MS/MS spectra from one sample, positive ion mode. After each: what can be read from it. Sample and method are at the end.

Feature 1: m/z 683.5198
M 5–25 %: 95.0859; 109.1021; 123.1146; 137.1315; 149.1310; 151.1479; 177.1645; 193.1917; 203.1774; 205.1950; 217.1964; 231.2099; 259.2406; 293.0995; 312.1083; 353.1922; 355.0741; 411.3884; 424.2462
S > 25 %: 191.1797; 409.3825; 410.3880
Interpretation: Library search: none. Tentative formulas, best first: C38H71N2O8+ (score 0.09, explains 93%). By mass alone: 109.1021 C8H13+, 95.0859 C7H11+. Retention time: 983 s.

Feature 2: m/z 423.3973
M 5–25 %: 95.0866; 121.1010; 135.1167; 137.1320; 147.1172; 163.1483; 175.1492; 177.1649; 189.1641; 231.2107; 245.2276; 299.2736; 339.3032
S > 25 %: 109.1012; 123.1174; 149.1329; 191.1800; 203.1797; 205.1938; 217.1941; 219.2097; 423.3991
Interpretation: Tentative composition C31H51+. Retention time: 994 s.

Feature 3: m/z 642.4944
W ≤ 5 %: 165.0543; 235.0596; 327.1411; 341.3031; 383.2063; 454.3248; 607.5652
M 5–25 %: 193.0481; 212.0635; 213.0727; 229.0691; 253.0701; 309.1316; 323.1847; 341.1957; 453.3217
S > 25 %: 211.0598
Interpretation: Tentative composition C36H68NO8+. This scan alone may not settle the call. Retention time: 993 s.

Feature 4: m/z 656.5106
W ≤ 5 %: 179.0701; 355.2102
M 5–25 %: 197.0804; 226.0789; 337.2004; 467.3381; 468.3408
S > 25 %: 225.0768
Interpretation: Likely formula C37H66O8 ([M+NH4]+, ion C37H70NO8+). This scan alone may not settle the call. Retention time: 1000 s.

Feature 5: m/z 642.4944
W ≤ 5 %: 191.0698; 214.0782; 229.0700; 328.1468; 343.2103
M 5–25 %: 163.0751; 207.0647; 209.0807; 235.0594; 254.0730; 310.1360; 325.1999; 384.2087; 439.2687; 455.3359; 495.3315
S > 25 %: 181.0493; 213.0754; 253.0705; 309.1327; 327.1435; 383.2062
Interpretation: Likely formula C36H64O8 ([M+NH4]+, ion C36H68NO8+). Retention time: 979 s.

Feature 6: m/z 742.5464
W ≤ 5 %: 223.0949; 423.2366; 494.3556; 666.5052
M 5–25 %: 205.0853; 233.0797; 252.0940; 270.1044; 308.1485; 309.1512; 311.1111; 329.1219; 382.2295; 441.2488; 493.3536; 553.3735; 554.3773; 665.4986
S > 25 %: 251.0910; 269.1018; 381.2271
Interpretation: Tentative composition C41H77NO8P+. This scan alone may not settle the call. Retention time: 986 s.

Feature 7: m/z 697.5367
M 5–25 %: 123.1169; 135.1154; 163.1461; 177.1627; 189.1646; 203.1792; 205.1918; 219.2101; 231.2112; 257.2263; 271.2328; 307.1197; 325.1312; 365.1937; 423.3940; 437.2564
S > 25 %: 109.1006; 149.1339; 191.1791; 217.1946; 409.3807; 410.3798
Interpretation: Tentative composition C44H73O6+. This ion alone may not settle the call. Retention time: 1001 s.

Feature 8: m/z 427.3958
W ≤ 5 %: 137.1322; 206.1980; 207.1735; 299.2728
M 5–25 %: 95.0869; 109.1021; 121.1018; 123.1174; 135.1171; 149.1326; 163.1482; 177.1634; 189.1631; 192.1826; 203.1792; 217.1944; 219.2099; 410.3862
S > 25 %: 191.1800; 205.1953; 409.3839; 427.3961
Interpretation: Ion formula C30H51O+; adduct and structure open. This scan alone may not settle the call. Retention time: 1003 s.

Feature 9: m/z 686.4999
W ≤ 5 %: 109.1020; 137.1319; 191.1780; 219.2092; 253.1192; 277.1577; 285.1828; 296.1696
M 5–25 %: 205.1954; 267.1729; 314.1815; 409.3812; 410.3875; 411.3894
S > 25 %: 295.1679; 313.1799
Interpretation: Likely formula C41H64O7 ([M+NH4]+, ion C41H68NO7+). Retention time: 1003 s.

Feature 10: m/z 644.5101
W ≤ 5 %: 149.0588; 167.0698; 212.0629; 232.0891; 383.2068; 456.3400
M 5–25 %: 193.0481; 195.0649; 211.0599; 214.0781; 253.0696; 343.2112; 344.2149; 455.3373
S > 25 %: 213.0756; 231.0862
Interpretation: Likely formula C36H66O8 ([M+NH4]+, ion C36H70NO8+). Retention time: 988 s.

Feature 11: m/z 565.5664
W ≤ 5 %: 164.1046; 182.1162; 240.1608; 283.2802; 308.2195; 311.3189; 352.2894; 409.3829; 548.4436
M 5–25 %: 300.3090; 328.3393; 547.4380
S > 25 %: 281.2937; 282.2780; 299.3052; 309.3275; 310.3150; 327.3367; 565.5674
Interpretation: Likely N-[2-(hexadecanoylamino)ethyl]octadecanamide, CCCCCCCCCCCCCCCCCC(=O)NCCNC(=O)CCCCCCCCCCCCCCC or a close isomer (C36H72N2O2, [M+H]+). Retention time: 999 s.
Chance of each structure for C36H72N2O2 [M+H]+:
N-[2-(hexadecanoylamino)ethyl]octadecanamide, CCCCCCCCCCCCCCCCCC(=O)NCCNC(=O)CCCCCCCCCCCCCCC: 0.70
something else: 0.30

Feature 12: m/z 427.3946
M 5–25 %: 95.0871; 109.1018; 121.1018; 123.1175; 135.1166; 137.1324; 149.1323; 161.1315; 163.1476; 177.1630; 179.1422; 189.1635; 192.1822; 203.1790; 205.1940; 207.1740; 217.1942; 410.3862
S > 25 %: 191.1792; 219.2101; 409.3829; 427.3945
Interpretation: Likely formula C30H50O ([M+H]+, ion C30H51O+). This scan alone may not settle the call. Retention time: 980 s.

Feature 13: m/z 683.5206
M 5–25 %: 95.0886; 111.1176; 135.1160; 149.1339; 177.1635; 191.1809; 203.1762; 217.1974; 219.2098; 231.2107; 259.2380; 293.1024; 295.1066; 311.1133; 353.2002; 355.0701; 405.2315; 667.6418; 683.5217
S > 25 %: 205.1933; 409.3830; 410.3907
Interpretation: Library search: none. No confident formula. By mass alone: 149.1339 C11H17+, 111.1176 C8H15+. Retention time: 984 s.

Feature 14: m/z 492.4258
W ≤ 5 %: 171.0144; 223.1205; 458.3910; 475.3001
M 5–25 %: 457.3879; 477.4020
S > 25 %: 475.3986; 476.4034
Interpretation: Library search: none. Tentative formulas, best first: C27H58NO6+ (score 0.79, explains 76%). Mass differences fit NH3 to 475.3986. Retention time: 987 s.

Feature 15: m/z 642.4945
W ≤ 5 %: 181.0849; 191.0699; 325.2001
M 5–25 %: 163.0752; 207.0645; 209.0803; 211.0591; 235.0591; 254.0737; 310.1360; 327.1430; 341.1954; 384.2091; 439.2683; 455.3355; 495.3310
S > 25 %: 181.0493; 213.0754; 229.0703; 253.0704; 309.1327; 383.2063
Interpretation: Likely formula C36H64O8 ([M+NH4]+, ion C36H68NO8+). Retention time: 977 s.

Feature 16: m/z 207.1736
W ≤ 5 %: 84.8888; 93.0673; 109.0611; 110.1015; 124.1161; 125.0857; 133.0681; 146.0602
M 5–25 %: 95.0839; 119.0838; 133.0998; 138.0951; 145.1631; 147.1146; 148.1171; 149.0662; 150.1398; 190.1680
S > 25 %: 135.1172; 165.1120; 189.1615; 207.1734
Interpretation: Likely formula C14H22O ([M+H]+, ion C14H23O+). Retention time: 982 s.

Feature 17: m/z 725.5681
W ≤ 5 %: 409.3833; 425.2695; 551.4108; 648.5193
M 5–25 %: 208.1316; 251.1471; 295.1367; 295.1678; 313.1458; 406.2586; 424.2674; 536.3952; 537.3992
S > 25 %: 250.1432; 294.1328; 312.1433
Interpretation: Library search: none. Tentative formulas, best first: C41H77N2O8+ (score 0.09, explains 94%). Retention time: 996 s.

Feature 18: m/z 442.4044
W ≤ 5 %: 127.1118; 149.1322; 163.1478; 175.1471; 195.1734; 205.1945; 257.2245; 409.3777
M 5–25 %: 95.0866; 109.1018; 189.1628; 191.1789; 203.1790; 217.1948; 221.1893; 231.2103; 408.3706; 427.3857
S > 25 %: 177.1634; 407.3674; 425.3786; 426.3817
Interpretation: Tentative composition C30H52NO+. This ion alone may not settle the call. Retention time: 977 s.

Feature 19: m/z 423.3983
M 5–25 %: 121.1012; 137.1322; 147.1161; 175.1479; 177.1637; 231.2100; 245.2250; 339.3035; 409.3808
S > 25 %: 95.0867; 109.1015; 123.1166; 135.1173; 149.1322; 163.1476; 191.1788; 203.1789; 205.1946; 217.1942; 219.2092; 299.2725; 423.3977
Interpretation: Tentative composition C31H51+. Retention time: 1002 s.

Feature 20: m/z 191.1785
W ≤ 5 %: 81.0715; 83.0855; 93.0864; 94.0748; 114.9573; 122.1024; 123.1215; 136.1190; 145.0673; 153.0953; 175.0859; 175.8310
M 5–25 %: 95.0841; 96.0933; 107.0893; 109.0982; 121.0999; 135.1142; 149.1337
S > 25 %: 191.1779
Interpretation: Ion formula C14H23+; adduct and structure open. This scan alone may not settle the call. Retention time: 991 s.

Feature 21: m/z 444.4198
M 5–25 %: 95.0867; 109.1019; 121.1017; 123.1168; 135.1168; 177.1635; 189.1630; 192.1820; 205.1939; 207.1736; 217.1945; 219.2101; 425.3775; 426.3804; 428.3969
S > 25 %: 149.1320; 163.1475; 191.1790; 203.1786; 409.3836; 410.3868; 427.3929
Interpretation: Ion formula C30H54NO+; adduct and structure open. This scan alone may not settle the call. Retention time: 1002 s.
Chance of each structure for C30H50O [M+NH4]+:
beta-amyrin, CC1(C)CCC2(C)CCC3(C)C(=CCC4C5(C)CCC(O)C(C)(C)C5CCC43C)C2C1: 0.20
CC(C)C1=C2CCC3(C)C(CCC4C5(C)CCC(O)C(C)(C)C5CCC43C)C2(C)CC1: 0.04
something else: 0.76

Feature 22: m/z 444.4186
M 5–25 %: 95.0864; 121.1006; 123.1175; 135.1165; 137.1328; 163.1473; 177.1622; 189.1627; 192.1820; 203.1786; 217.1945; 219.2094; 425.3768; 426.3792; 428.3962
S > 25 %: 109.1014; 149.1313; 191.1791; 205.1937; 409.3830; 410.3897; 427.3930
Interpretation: Likely formula C30H50O ([M+NH4]+, ion C30H54NO+). This scan alone may not settle the call. Retention time: 993 s.

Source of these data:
Species: Euphorbia segetalis
MS platform: Maxis II q-TOF
Preparation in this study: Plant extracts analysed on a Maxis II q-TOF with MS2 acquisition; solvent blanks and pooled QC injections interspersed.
Material: stem
Study: Various plant parts
